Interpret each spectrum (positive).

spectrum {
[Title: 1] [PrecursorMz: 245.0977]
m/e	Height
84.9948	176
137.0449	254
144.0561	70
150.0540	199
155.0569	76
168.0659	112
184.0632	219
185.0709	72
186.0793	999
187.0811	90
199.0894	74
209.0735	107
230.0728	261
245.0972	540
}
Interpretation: Low-mass fragments fit 168.0659 C8H10NO3+. Formula: undetermined. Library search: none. Retention time: 18 s.

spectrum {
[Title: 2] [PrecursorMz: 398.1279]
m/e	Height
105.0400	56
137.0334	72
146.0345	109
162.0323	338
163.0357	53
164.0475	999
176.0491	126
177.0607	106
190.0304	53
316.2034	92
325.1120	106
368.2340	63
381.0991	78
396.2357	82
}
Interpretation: Low-mass fragments fit 146.0345 C7H4N3O+. Formula: undetermined. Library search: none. Retention time: 19 s.

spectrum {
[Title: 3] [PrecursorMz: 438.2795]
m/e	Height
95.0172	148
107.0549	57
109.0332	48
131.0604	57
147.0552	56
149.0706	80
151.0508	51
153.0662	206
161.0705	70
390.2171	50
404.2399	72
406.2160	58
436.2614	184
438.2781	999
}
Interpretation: Low-mass fragments fit 161.0705 C9H9N2O+, 153.0662 C7H9N2O2+, 149.0706 C8H9N2O+. Formula: undetermined. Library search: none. Retention time: 22 s.

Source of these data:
Species: Lobophytum sp.
Mass spectrometer: maXis
Sample metadata: material: soft coral extract
Dataset: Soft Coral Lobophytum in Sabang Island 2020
